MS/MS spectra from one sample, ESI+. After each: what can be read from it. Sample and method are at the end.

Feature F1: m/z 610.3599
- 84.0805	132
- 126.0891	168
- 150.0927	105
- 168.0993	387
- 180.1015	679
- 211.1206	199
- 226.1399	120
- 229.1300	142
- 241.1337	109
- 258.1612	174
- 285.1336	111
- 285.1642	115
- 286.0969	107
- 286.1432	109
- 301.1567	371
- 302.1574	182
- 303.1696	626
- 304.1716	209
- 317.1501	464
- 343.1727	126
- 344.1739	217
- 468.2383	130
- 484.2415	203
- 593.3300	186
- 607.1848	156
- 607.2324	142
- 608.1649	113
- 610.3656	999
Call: Low-mass fragments fit 84.0805 C5H10N+. Often a marker: 84.0805 (lysine or pipecolate immonium); isomers are possible. Retention 176 s.

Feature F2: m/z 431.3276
- 81.0727	45
- 109.1002	44
- 119.0841	34
- 121.1015	36
- 125.0984	34
- 131.0841	33
- 133.1027	33
- 145.1029	59
- 147.1143	72
- 159.1175	61 <C12H15+>
- 163.1126	34
- 199.1482	105 <C15H19+>
- 215.1786	61 <C16H23+>
- 225.1644	35
- 227.1427	85 <C16H19O+>
- 245.1528	64 <C16H21O2+ loss of C10H22N2O>
- 259.1738	38
- 309.2597	129
- 337.2531	98 <C24H33O+ loss of C2H10N2O2>
- 338.2514	49
- 355.2617	213
- 356.2677	78
- 372.2879	160
- 373.2910	36
- 390.3001	999 <C24H40NO3+ loss of C2H3N>
- 391.3041	252
- 392.3042	40
- 408.3116	52
Call: Tentative composition C26H43N2O3+. Another ion of the same compound would help confirm this. Estimated probability 0.83. Retention 181 s.

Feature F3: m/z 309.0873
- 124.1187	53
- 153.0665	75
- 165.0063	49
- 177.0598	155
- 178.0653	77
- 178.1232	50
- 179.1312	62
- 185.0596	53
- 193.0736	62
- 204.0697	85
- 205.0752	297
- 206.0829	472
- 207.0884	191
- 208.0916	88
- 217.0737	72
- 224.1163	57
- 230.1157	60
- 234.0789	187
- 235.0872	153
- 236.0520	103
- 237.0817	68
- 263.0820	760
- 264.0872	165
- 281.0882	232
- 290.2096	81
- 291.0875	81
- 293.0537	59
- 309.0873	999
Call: Composition C17H13N2O4+; not identified further. Retention 175 s.

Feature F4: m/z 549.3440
- 136.1140	12
- 166.0856	17 <C9H12NO2+>
- 195.0942	13
- 196.0993	12
- 197.1107	19
- 198.1125	20 <C10H16NO3+>
- 209.1107	13
- 211.1222	31 <C14H15N2+>
- 213.1400	16
- 225.1380	66 <C15H17N2+>
- 226.1455	33
- 227.1539	25 <C15H19N2+>
- 239.1556	14
- 240.1608	12
- 241.1710	29 <C16H21N2+>
- 271.1414	19 <C11H19N4O4+>
- 272.1506	17
- 285.1634	19 <C22H21+>
- 299.1760	156 <C18H23N2O2+>
- 300.1836	186 <C18H24N2O2+•>
- 301.1916	162 <C18H25N2O2+>
- 302.1939	28
- 424.2593	97 <C25H34N3O3+ loss of C7H11NO>
- 425.2654	81
- 426.2735	74 <C25H36N3O3+ loss of C7H9NO>
- 427.2764	18
- 547.3297	12
- 549.3439	999 <C32H45N4O4+ precursor>
Call: C32H45N4O4+; most likely C32H44N4O4 as [M+H]+. No structure assigned. Class: Tetrapyrroles and derivatives. A better scan would help confirm this. Estimated probability 0.87. Retention 182 s.

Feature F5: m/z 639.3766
- 126.0925	49
- 180.1035	44
- 197.1082	34
- 210.1109	28
- 211.1244	71
- 269.1248	32
- 283.1484	28
- 289.1639	38
- 293.1831	28
- 301.1546	71 <C17H21N2O3+>
- 343.1659	120 <C19H23N2O4+>
- 344.1720	225 <C16H26NO7+>
- 345.1757	31
- 466.2285	33
- 468.2486	564 <C26H34N3O5+ loss of C9H17NO2>
- 469.2515	126
- 470.2580	43
- 591.3145	79
- 593.3342	999 <C33H45N4O6+ loss of C2H6O>
- 594.3383	458
- 595.3345	68
- 621.2864	36
- 636.3232	31
- 636.3705	32
- 637.2858	31
- 637.3214	32
- 637.3812	37
- 639.3749	285 <C35H51N4O7+ precursor>
Call: C35H51N4O7+; most likely C35H50N4O7 as [M+H]+. No structure assigned. Estimated probability 0.89. Retention 176 s.

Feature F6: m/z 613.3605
- 120.0819	31
- 126.0908	46 <C7H12NO+>
- 134.1003	21
- 162.0916	21
- 166.0881	19
- 180.0726	23
- 180.1021	999 <C10H14NO2+>
- 181.1060	167
- 256.1061	17
- 279.0577	18
- 285.1581	18
- 288.1639	21
- 289.1513	22
- 292.2019	32
- 293.1878	17
- 301.1568	20
- 303.1743	39
- 304.1762	18
- 305.1858	199 <C17H25N2O3+>
- 306.1929	65
- 307.1884	22
- 308.1306	23
- 329.1484	19
- 344.1669	19
- 345.1751	18
- 593.3320	40
- 594.3397	18
- 613.3531	17 <C33H49N4O7+ precursor>
Call: Tentative composition C33H49N4O7+. Estimated probability 0.70. Retention 183 s.

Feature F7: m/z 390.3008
- 95.0868	30
- 109.1008	31
- 119.0862	34
- 125.0947	45
- 131.0869	30
- 135.0814	43 <C9H11O+>
- 145.1021	33
- 147.1174	55 <C11H15+>
- 159.1174	48 <C12H15+>
- 161.1339	50
- 163.1462	42
- 185.1342	30
- 199.1482	54 <C15H19+ loss of C9H21NO3>
- 215.1809	88
- 227.1467	61
- 245.1533	203 <C16H21O2+ loss of C8H19NO>
- 309.2585	416 <C23H33+ loss of CH7NO3>
- 310.2622	59
- 319.2448	33
- 337.2518	333 <C24H33O+ loss of 2 H2O + NH3>
- 338.2576	84
- 353.2549	40
- 355.2632	936 <C24H35O2+ loss of H2O + NH3>
- 356.2674	204
- 371.2539	31
- 372.2904	339 <C24H38NO2+ loss of H2O>
- 373.2915	93
- 390.3004	999 <C24H40NO3+ precursor>
Call: C24H40NO3+; most likely C24H39NO3 as [M+H]+. No structure assigned. Class: Steroids and steroid derivatives. Estimated probability 0.77. Retention 181 s.

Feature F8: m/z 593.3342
- 126.0956	71
- 152.0710	70 <C8H10NO2+>
- 166.0869	68 <C9H12NO2+>
- 171.0918	70 <C11H11N2+>
- 195.0934	76
- 211.1207	164 <C11H17NO3+•>
- 225.1352	114 <C10H17N4O2+>
- 231.1138	153 <C13H15N2O2+>
- 257.1656	86 <C16H21N2O+>
- 284.1500	68 <C14H22NO5+>
- 285.1614	209
- 291.1742	84 <C21H23O+>
- 297.1599	80 <C18H21N2O2+>
- 299.1779	70
- 301.1542	285 <C17H21N2O3+>
- 302.1628	128 <C17H22N2O3+•>
- 304.1434	105 <C19H18N3O+>
- 329.1466	144 <C13H21N4O6+>
- 331.1449	73 <C21H19N2O2+>
- 343.1703	111 <C24H23O2+>
- 344.1783	212 <C24H24O2+•>
- 345.1778	231 <C14H25N4O6+>
- 408.2245	68 <C21H32N2O6+•>
- 466.2233	116 <C27H32NO6+ loss of C6H13N3>
- 468.2475	259 <C26H34N3O5+ loss of C7H11NO>
- 469.2523	97
- 591.3260	125
- 593.3337	999 <C33H45N4O6+ precursor>
Call: C33H45N4O6+; most likely C33H44N4O6 as [M+H]+. No structure assigned. Estimated probability 0.89. Retention 184 s.
Candidates for C33H44N4O6 [M+H]+, with the chance of each: Urobilinogen, CCC1=C(C)C(Cc2[nH]c(Cc3[nH]c(CC4NC(=O)C(C)=C4CC)c(C)c3CCC(=O)O)c(CCC(=O)O)c2C)NC1=O, p=0.47 | not listed, p=0.53

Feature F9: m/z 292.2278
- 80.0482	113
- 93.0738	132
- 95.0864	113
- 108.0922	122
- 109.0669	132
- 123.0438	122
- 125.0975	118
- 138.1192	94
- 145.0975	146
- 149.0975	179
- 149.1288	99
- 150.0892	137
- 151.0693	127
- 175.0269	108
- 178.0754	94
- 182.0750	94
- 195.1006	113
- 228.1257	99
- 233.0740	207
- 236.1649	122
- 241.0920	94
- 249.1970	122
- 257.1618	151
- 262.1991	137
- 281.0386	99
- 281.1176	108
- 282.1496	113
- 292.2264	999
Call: Tentative composition C18H30NO2+. Retention 179 s.

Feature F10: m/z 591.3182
- 126.0921	129 <C7H12NO+>
- 136.0750	73 <C8H10NO+>
- 148.0769	128
- 180.1079	111
- 195.0926	90 <C13H11N2+>
- 196.0986	148
- 197.1060	96
- 211.1216	181
- 212.1258	148
- 225.1394	247 <C15H17N2+>
- 227.1526	65
- 239.1484	84 <C10H23O6+>
- 240.1632	117 <C16H20N2+•>
- 241.1658	94 <C11H21N4O2+>
- 269.1127	70 <C12H17N2O5+>
- 272.1531	70
- 284.1480	80
- 285.1596	207 <C17H21N2O2+>
- 299.1741	999 <C15H25NO5+•>
- 300.1803	442
- 301.1555	70 <C17H21N2O3+>
- 301.1800	72 <C19H25O3+>
- 344.1688	74
- 345.1837	265
- 425.2630	69 <C22H37N2O6+ loss of C11H6N2>
- 470.2658	183 <C26H36N3O5+ loss of C7H7NO>
- 475.2389	76 <C32H31N2O2+ loss of CH12N2O4>
- 591.3151	496 <C33H43N4O6+ precursor>
Call: Tentative composition C33H43N4O6+. Estimated probability 0.57. Retention 176 s.

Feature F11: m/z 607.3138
- 120.0793	72
- 124.0735	105 <C5H8N4+•>
- 133.0628	55
- 136.0770	66
- 164.0738	84
- 180.1018	677 <C10H14NO2+>
- 181.1024	129
- 201.1016	67 <C12H13N2O+>
- 213.0955	57
- 232.0979	73 <C13H14NO3+>
- 257.1266	82
- 258.1280	66 <C19H16N+>
- 271.1148	69
- 287.1345	101 <C11H19N4O5+>
- 301.1551	200 <C17H21N2O3+>
- 303.1684	609
- 304.1728	97
- 315.1350	221 <C17H19N2O4+>
- 317.1482	999 <C14H23NO7+•>
- 318.1558	252 <C14H24NO7+>
- 319.1660	135 <C17H23N2O4+>
- 320.1601	58
- 329.1494	61 <C18H21N2O4+>
- 345.1461	101 <C18H21N2O5+>
- 465.2206	59
- 482.2278	120 <C26H32N3O6+ loss of C7H11NO>
- 605.3044	102
- 607.3190	90 <C33H43N4O7+ precursor>
Call: C33H43N4O7+; most likely C33H42N4O7 as [M+H]+. No structure assigned. Class: Tetrapyrroles and derivatives. Estimated probability 0.71. Retention 178 s.

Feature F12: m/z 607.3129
- 120.0776	50 <C3H10N3O2+>
- 124.0752	69 <C7H10NO+>
- 136.0748	37
- 164.0702	90 <C9H10NO2+>
- 180.1035	606
- 197.1028	49
- 213.1031	68 <C13H13N2O+>
- 229.1313	45
- 241.1331	36
- 258.1386	38
- 287.1408	105 <C19H17N3+•>
- 288.1486	36
- 289.1536	76 <C16H21N2O3+>
- 291.1708	49 <C16H23N2O3+>
- 301.1525	80
- 303.1718	467 <C17H23N2O3+>
- 304.1787	81
- 315.1360	124 <C20H17N3O+•>
- 316.1302	49 <C16H18N3O4+>
- 317.1503	999 <C17H21N2O4+>
- 318.1522	179
- 319.1526	56
- 344.1761	42 <C22H22N3O+>
- 352.1841	38
- 482.2204	94
- 483.2398	43 <C28H35O7+ loss of C5H8N4>
- 484.2426	54 <C26H34N3O6+ loss of C7H9NO>
- 607.3129	46 <C33H43N4O7+ precursor>
Call: Tentative composition C33H43N4O7+. A better scan would help confirm this. Estimated probability 0.71. Retention 177 s.

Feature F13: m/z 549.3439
- 126.0938	44
- 150.0897	40
- 166.0882	72
- 178.0873	41 <C10H12NO2+>
- 180.1025	49 <C10H14NO2+>
- 197.1068	51 <C13H13N2+>
- 198.1138	59
- 199.1204	38
- 211.1257	53
- 212.1279	58 <C11H18NO3+>
- 213.1374	118
- 225.1396	66 <C15H17N2+>
- 226.1469	57
- 227.1556	97
- 241.1678	90
- 242.1762	52 <C13H24NO3+>
- 272.1506	86
- 299.1776	104
- 300.1803	113 <C13H24N4O4+•>
- 301.1922	912 <C18H25N2O2+>
- 302.1934	124
- 303.1949	38
- 424.2625	217 <C30H34NO+ loss of C2H11N3O3>
- 425.2633	87
- 426.2760	164 <C25H36N3O3+ loss of C7H9NO>
- 427.2817	43
- 547.3236	50
- 549.3445	999 <C32H45N4O4+ precursor>
Call: Tentative composition C32H45N4O4+. Estimated probability 0.56. Retention 182 s.

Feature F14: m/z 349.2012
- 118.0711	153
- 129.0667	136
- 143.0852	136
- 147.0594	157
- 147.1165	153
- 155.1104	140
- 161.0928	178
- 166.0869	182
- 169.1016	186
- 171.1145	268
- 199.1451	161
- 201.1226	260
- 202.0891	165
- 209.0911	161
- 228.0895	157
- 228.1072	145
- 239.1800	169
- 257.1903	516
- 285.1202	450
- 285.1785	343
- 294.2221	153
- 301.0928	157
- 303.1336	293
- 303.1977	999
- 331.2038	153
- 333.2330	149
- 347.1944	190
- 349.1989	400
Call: C20H29O5+; most likely C20H28O5 as [M+H]+. No structure assigned. Much of the strong signal is not assigned to this ion. Retention 176 s.

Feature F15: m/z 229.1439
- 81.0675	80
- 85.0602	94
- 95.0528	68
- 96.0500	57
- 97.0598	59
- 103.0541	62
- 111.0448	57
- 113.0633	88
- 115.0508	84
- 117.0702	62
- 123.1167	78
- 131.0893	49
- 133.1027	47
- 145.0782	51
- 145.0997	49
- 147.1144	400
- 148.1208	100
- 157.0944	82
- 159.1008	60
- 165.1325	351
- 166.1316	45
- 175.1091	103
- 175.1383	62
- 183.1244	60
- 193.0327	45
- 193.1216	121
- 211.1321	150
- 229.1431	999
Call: Tentative composition C12H21O4+. Retention 181 s.

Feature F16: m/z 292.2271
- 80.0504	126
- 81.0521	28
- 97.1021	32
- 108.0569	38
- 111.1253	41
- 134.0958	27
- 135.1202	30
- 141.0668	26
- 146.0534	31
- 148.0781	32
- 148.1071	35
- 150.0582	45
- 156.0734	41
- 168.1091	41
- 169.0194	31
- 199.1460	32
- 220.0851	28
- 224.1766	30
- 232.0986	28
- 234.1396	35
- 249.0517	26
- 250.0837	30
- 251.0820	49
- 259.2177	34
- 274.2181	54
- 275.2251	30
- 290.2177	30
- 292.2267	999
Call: Composition C18H30NO2+; not identified further. Retention 178 s.

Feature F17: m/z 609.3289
- 120.0818	57 <C8H10N+>
- 121.0893	52
- 124.0745	70
- 126.0890	52
- 138.0903	88
- 164.0709	59 <C9H10NO2+>
- 165.0765	39
- 167.1177	40 <C9H15N2O+>
- 180.1014	999 <C10H14NO2+>
- 181.1053	193
- 210.0939	51
- 263.1147	47 <C12H15N4O3+>
- 285.1564	57 <C12H21N4O4+>
- 287.1376	78
- 292.2084	100
- 293.1824	41 <C11H25N4O5+>
- 301.1464	50
- 303.1700	574 <C17H23N2O3+>
- 304.1761	72
- 305.1856	234 <C17H25N2O3+>
- 317.1507	44 <C17H21N2O4+>
- 468.2516	75
- 484.2429	280 <C26H34N3O6+ loss of C7H11NO>
- 485.2445	63
- 591.3129	60
- 593.3221	61
- 606.4611	39
- 609.3368	52
Call: Tentative composition C33H45N4O7+. Class: Tetrapyrroles and derivatives. Estimated probability 0.88. Retention 182 s.
Candidates for C33H44N4O7 [M+H]+, with the chance of each: CCC1C(=O)NC(Cc2[nH]c(Cc3[nH]c(C=C4NC(=O)C(C)C4CC)c(C)c3CCC(=O)O)c(CCC(=O)O)c2C)C1=CO, p=0.04 | CCC1=C(C)C(O)(Cc2[nH]c(Cc3[nH]c(C=C4NC(=O)C(C)C4CC)c(C)c3CCC(=O)O)c(CCC(=O)O)c2C)NC1=O, p=0.04 | CC=C1C(=O)NC(Cc2[nH]c(Cc3[nH]c(=CC4NC(=O)C(C)C4CC)c(=CO)c3CCC(=O)O)c(CCC(=O)O)c2C)C1C, p=0.03 | not listed, p=0.89

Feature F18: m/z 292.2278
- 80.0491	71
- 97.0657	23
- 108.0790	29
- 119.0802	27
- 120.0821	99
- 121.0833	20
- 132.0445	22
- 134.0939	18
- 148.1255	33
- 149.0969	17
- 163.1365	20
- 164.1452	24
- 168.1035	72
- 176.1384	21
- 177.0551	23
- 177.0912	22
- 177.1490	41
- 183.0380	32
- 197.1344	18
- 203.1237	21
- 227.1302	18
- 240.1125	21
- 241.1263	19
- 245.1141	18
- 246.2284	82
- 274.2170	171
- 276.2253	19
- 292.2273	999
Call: Tentative composition C18H30NO2+. Retention 177 s.

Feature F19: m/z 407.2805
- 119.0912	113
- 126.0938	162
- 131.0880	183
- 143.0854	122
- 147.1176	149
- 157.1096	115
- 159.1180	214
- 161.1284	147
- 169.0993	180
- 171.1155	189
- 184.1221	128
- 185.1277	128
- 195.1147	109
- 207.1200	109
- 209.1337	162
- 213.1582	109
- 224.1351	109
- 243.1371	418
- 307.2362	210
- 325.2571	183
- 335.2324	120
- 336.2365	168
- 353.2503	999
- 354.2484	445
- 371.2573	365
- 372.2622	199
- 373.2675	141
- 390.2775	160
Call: Composition C24H39O5+; not identified further. Much of the strong signal is not assigned to this ion. Retention 180 s.

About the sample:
Source: Homo sapiens
Acquired on: maXis
Sample metadata: material: feces; extract: methanol-water (1:1); method: reverse phase C18, ESI positive, maXis II; clinical group: liver cirrhosis
Project: twin study
MassIVE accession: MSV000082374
